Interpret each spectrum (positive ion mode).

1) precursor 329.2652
LARGE [>30%]: 67.0536 [C5H7+], 69.0692 [C5H9+], 81.0690 [C6H9+], 95.0845 [C7H11+], 109.1001 [C8H13+], 279.2288 [C18H31O2+ loss of CH6O2]
MEDIUM [5-30%]: 55.0539 [C4H7+], 79.0533 [C6H7+], 83.0845 [C6H11+], 91.0532 [C7H7+], 93.0691 [C7H9+], 97.1004 [C7H13+], 107.0843 [C8H11+], 121.0998 [C9H13+], 123.1157 [C9H15+], 133.0997 [C10H13+ loss of C9H24O4], 135.1154 [C10H15+ loss of C9H22O4], 147.1151 [C11H15+ loss of C8H22O4], 161.1312 [C12H17+ loss of C7H20O4], 243.2081 [C18H27+ loss of CH10O4], 261.2181 [C18H29O+ loss of CH8O3], 297.2381
Call: Tentative composition C19H37O4+. Another ion of the same compound would help confirm this. It comes off at 7.9 min.

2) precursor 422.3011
LARGE [>30%]: 121.0636 [C8H9O+]
MEDIUM [5-30%]: 67.0536 [C5H7+], 79.0533 [C6H7+], 81.0690 [C6H9+], 91.0533 [C7H7+], 93.0689 [C7H9+], 95.0845 [C7H11+], 103.0531 [C8H7+], 105.0688 [C8H9+], 119.0844 [C9H11+], 131.0839 [C10H11+], 138.0898 [C8H12NO+], 422.3013 [C28H40NO2+ (precursor)]
SMALL [<5%]: 55.0539, 107.0845 [C8H11+], 117.0687, 121.0995, 133.0997 [C10H13+], 135.1151, 145.0994, 173.1308, 285.2187
Call: Ion C28H40NO2+, likely [M+H]+ of C28H39NO2; structure open. A better scan would help confirm this. It comes off at 7.9 min.

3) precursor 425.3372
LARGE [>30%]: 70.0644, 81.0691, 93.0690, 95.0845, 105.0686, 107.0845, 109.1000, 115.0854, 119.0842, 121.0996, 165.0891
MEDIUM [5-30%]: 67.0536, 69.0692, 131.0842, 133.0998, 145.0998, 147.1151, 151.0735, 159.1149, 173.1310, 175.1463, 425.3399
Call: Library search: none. Formula candidates: C24H45N2O4+ (100% of fragment height). The first would be C24H44N2O4 as [M+H]+. If C24H45N2O4+: peaks explained: 175.1463 C13H19+, 173.1310 C13H17+, 165.0891 C10H13O2+, 159.1149 C12H15+, 151.0735 C9H11O2+, 147.1151 C11H15+, 145.0998 C11H13+, 133.0998 C10H13+, 131.0842 C10H11+, 121.0996 C9H13+, 119.0842 C9H11+, 115.0854 C5H11N2O+, 109.1000 C8H13+, 107.0845 C8H11+, 105.0686 C8H9+, 95.0845 C7H11+, 93.0690 C7H9+, 81.0691 C6H9+, 70.0644 C4H8N+, 69.0692 C5H9+, 67.0536 C5H7+. It comes off at 7.9 min.

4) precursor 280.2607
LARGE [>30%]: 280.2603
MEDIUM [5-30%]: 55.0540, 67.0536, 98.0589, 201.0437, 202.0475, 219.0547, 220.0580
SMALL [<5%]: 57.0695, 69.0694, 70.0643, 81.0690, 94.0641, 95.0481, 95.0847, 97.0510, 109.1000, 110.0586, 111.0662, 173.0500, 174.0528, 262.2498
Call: Tentative composition C18H34NO+. A better scan would help confirm this. It comes off at 7.9 min.

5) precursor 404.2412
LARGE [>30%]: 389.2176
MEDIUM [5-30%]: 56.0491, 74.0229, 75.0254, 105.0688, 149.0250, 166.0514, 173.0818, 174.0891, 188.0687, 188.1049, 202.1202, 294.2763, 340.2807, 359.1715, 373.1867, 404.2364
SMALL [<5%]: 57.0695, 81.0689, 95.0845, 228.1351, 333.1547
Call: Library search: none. No confident formula. Small ions: 74.0229 C2H4NO2+, 56.0491 C3H6N+. It comes off at 7.9 min.

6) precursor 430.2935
LARGE [>30%]: 56.0491 [C3H6N+], 74.0228 [C2H4NO2+], 166.0515, 366.2957
MEDIUM [5-30%]: 67.0535 [C5H7+], 69.0692 [C5H9+], 75.0254, 81.0689 [C6H9+], 91.0532 [C7H7+], 93.0689 [C7H9+], 95.0845 [C7H11+], 102.0539 [C4H8NO2+], 105.0687 [C8H9+], 122.0954 [C8H12N+], 149.0253 [C5H9O3S+], 320.2899
SMALL [<5%]: 55.0539, 57.0694 [C4H9+], 83.0847 [C6H11+], 109.1000 [C8H13+], 292.2615, 412.2833
Call: Tentative composition C23H44NO4S+. A better scan would help confirm this. It comes off at 7.9 min.

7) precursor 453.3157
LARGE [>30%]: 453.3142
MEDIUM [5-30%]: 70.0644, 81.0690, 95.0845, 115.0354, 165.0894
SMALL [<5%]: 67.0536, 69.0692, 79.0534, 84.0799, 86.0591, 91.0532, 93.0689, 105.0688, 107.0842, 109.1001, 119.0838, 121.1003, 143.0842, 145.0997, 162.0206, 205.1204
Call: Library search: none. No confident formula. Small ions: 86.0591 C4H8NO+, 84.0799 C5H10N+, 70.0644 C4H8N+, 69.0692 C5H9+. It comes off at 7.9 min.

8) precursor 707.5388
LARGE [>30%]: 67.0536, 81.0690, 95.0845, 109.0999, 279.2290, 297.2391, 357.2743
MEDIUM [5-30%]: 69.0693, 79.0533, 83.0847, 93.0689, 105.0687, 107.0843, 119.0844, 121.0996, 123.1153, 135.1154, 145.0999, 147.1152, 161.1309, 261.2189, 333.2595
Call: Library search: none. Formula candidates: C42H76O6P+ (100% of fragment height). Small ions: 83.0847 C6H11+, 69.0693 C5H9+. It comes off at 8.0 min.

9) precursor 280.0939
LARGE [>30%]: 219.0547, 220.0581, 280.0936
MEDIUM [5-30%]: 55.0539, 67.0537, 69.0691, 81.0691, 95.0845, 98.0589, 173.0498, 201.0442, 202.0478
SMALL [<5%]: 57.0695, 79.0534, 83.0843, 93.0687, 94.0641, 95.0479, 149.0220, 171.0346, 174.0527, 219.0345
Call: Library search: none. Formula candidates: C12H14N3O5+ (90% of fragment height). Precursor loses C6H6 to 202.0478. Small ions: 83.0843 C6H11+, 69.0691 C5H9+, 57.0695 C4H9+, 55.0539 C4H7+. It comes off at 8.0 min.

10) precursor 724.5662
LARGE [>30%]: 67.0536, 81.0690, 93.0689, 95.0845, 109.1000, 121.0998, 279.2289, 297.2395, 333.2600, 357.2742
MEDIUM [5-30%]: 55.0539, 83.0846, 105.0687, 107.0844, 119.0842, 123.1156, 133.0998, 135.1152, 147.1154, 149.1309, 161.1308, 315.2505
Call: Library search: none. Formula candidates: C42H79NO6P+ (100% of fragment height). Small ions: 83.0846 C6H11+, 55.0539 C4H7+. It comes off at 8.0 min.

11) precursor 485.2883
LARGE [>30%]: 91.0533 [C7H7+], 133.0998 [C10H13+]
MEDIUM [5-30%]: 57.0695 [C4H9+], 67.0536 [C5H7+], 69.0692 [C5H9+], 70.0644, 71.0848 [C5H11+], 81.0690 [C6H9+], 88.0384, 95.0844 [C7H11+], 98.9834 [H4O4P+], 105.0688 [C8H9+], 155.0085 [C3H8O5P+], 299.2551 [C18H35O3+ loss of C4H11O6P], 300.2585, 313.2713 [C19H37O3+ loss of C3H9O6P]
SMALL [<5%]: 55.0539 [C4H7+], 72.0801, 83.0847 [C6H11+], 85.1003, 106.0488, 149.0945 [C10H13O+]
Call: A weak lead: LPG 16:0, C22H45O9P, [M+H]+. A better scan would help confirm this. It comes off at 8.0 min.

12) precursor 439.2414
LARGE [>30%]: 98.9831 [H4O4P+], 155.0087 [C3H8O5P+]
MEDIUM [5-30%]: 55.0539 [C4H7+], 57.0331 [C3H5O+], 67.0536 [C5H7+], 69.0693 [C5H9+], 81.0689 [C6H9+], 93.0688 [C7H9+], 95.0845 [C7H11+], 97.1002 [C7H13+], 109.1001 [C8H13+], 123.1155 [C9H15+], 165.0892 [C10H13O2+], 173.0190 [C3H10O6P+], 229.0441, 247.0542
SMALL [<5%]: 83.0847 [C6H11+], 84.0798, 105.0688 [C8H9+], 107.0844 [C8H11+], 133.0997, 137.1310
Call: Ion C20H40O8P+, likely [M+H]+ of C20H39O8P; structure open. It comes off at 8.0 min.

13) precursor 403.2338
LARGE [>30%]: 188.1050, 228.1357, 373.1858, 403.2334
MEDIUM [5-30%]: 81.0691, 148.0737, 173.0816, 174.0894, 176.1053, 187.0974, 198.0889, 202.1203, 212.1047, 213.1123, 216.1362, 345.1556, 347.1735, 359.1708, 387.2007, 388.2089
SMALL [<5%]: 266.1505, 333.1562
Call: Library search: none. Formula candidates: C20H35O8+ (100% of fragment height). Precursor loses C4H8 to 347.1735. It comes off at 8.1 min.

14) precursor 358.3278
LARGE [>30%]: 57.0332 [C3H5O+], 67.0536 [C5H7+], 69.0692 [C5H9+], 75.0433 [C3H7O2+], 81.0690 [C6H9+], 83.0846 [C6H11+], 95.0845 [C7H11+], 97.1002 [C7H13+], 109.1001 [C8H13+]
MEDIUM [5-30%]: 55.0539 [C4H7+], 57.0696 [C4H9+], 71.0849 [C5H11+], 103.0382 [C4H7O3+], 111.1157 [C8H15+], 123.1155 [C9H15+], 125.1311 [C9H17+], 137.0582, 137.1309 [C10H17+], 151.1463 [C11H19+], 249.2561 [C18H33+ loss of C3H11NO3], 267.2658 [C18H35O+ loss of C3H9NO2], 277.1763
Call: Ion C21H44NO3+, likely [M+NH4]+ of C21H40O3; structure open. A better scan would help confirm this. It comes off at 8.1 min.

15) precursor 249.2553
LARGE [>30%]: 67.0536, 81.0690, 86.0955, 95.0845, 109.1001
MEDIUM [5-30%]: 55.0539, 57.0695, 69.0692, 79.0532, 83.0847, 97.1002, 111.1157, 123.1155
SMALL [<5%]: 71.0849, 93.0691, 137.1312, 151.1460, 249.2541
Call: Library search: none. No confident formula. Small ions: 111.1157 C8H15+, 97.1002 C7H13+, 83.0847 C6H11+, 69.0692 C5H9+, 57.0695 C4H9+, 55.0539 C4H7+. It comes off at 8.1 min.

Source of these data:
Sample origin: Mus musculus
MS platform: Q Exactive
Method: Q Exactive
Strain: C57BL/6J
Material: feces
Title: Hyperglycemic Gut Antibiotic Resilience
